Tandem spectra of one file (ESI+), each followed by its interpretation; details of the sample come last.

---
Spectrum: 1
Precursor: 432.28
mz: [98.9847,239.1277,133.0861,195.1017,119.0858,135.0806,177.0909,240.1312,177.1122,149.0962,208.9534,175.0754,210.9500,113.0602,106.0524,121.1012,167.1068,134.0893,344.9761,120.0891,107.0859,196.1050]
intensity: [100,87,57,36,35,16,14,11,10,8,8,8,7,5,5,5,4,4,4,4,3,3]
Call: Fragments with one fitting formula: 119.0858 C9H11+, 113.0602 C6H9O2+. Formula: undetermined. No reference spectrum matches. Eluted at 461 s.

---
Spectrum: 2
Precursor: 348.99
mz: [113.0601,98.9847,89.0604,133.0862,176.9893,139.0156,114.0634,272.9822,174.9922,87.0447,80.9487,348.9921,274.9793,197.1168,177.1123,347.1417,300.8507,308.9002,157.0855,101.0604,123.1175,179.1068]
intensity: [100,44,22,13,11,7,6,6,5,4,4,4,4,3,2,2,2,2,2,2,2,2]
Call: Fragments with one fitting formula: 113.0601 C6H9O2+, 89.0604 C4H9O2+. Formula: undetermined. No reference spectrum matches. Eluted at 460 s.

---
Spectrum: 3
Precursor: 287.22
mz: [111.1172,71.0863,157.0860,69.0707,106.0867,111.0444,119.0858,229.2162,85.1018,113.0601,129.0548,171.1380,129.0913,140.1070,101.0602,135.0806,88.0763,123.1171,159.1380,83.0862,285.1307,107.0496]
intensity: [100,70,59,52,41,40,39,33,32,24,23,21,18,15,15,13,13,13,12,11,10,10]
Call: Fragments with one fitting formula: 129.0913 C7H13O2+, 129.0548 C6H9O3+, 123.1171 C9H15+, 85.1018 C6H13+, 83.0862 C6H11+, 71.0863 C5H11+, 69.0707 C5H9+. Formula: undetermined. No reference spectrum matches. Eluted at 465 s.

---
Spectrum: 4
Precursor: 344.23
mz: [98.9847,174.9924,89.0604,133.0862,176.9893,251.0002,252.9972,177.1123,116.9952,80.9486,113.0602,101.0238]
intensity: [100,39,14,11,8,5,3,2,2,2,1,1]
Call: Fragments with one fitting formula: 89.0604 C4H9O2+. Formula: undetermined. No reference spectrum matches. Eluted at 463 s.

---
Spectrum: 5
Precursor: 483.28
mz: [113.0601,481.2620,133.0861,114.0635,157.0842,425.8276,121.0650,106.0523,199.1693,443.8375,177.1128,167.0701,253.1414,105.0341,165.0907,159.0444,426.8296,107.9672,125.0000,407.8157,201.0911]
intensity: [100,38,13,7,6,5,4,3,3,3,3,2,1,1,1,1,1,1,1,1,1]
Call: Fragments with one fitting formula: 113.0601 C6H9O2+. Formula: undetermined. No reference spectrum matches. Eluted at 465 s.

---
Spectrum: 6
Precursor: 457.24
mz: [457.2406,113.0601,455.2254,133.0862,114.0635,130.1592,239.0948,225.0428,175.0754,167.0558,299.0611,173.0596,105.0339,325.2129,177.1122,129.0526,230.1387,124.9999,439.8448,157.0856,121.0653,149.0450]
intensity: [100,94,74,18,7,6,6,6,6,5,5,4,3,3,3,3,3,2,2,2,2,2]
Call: Fragments with one fitting formula: 130.1592 C8H20N+, 113.0601 C6H9O2+. Formula: undetermined. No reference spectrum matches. Eluted at 460 s.

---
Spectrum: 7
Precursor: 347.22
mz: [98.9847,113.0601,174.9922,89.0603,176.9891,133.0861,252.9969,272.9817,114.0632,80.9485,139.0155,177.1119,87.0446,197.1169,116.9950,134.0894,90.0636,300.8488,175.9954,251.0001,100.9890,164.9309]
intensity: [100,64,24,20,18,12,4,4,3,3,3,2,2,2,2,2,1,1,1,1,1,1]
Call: Fragments with one fitting formula: 113.0601 C6H9O2+, 89.0603 C4H9O2+. Formula: undetermined. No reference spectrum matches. Eluted at 463 s.

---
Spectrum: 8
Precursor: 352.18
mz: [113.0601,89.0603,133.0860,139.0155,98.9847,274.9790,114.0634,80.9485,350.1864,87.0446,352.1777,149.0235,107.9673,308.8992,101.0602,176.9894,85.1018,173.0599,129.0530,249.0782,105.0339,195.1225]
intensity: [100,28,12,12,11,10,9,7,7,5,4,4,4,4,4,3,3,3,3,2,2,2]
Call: Fragments with one fitting formula: 113.0601 C6H9O2+, 89.0603 C4H9O2+, 87.0446 C4H7O2+. Formula: undetermined. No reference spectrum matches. Eluted at 463 s.

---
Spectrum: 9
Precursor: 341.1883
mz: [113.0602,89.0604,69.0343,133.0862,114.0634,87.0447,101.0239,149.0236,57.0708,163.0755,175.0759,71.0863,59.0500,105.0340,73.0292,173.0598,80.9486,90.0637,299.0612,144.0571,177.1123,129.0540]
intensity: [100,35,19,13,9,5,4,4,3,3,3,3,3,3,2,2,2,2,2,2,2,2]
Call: Fragments with one fitting formula: 113.0602 C6H9O2+, 89.0604 C4H9O2+, 69.0343 C4H5O+. Formula: undetermined. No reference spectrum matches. Eluted at 467 s.

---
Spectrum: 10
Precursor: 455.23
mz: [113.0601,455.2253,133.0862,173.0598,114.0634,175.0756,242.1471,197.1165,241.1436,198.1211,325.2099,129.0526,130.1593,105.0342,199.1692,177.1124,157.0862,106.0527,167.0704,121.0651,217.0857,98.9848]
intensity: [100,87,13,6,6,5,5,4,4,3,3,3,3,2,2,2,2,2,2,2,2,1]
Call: Fragments with one fitting formula: 113.0601 C6H9O2+. Formula: undetermined. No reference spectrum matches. Eluted at 460 s.

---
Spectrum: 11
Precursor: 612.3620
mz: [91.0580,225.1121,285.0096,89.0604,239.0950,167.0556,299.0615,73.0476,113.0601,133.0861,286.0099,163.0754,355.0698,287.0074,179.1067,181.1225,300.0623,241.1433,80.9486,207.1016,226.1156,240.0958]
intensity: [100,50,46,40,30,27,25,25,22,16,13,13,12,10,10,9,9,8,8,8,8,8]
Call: Fragments with one fitting formula: 113.0601 C6H9O2+, 89.0604 C4H9O2+. Formula: undetermined. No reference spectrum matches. Eluted at 462 s.

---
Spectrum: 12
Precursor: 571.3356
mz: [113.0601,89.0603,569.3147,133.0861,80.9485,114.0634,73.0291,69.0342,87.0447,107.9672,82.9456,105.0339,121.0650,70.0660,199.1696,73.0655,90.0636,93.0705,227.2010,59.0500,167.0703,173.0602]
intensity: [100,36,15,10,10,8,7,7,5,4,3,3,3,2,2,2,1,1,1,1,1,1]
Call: Fragments with one fitting formula: 113.0601 C6H9O2+, 89.0603 C4H9O2+, 73.0291 C3H5O2+, 69.0342 C4H5O+. Formula: undetermined. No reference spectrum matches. Eluted at 465 s.

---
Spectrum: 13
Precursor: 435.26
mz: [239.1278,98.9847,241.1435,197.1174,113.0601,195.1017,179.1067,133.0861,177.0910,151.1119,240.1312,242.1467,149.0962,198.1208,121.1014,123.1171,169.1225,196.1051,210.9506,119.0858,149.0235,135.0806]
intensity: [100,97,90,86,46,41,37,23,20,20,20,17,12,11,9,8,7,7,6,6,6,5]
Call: Fragments with one fitting formula: 123.1171 C9H15+, 121.1014 C9H13+, 119.0858 C9H11+, 113.0601 C6H9O2+. Formula: undetermined. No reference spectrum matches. Eluted at 463 s.

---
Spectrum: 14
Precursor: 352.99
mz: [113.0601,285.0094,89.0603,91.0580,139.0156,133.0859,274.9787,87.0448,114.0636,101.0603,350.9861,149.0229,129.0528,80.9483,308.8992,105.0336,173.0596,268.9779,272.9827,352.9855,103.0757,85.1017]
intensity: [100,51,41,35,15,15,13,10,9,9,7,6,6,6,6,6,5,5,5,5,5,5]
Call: Fragments with one fitting formula: 113.0601 C6H9O2+, 101.0603 C5H9O2+, 89.0603 C4H9O2+, 87.0448 C4H7O2+. Formula: undetermined. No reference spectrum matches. Eluted at 464 s.

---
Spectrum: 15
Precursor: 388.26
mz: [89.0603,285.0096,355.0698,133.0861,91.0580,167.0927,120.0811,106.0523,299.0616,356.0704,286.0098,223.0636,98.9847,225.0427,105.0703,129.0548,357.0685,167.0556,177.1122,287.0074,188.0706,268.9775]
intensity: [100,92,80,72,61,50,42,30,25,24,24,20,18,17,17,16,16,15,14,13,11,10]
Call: Fragments with one fitting formula: 129.0548 C6H9O3+, 120.0811 C8H10N+, 105.0703 C8H9+, 89.0603 C4H9O2+. Formula: undetermined. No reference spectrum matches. Eluted at 461 s.

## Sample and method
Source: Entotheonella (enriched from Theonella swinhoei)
Mass spectrometer: Q Exactive
Study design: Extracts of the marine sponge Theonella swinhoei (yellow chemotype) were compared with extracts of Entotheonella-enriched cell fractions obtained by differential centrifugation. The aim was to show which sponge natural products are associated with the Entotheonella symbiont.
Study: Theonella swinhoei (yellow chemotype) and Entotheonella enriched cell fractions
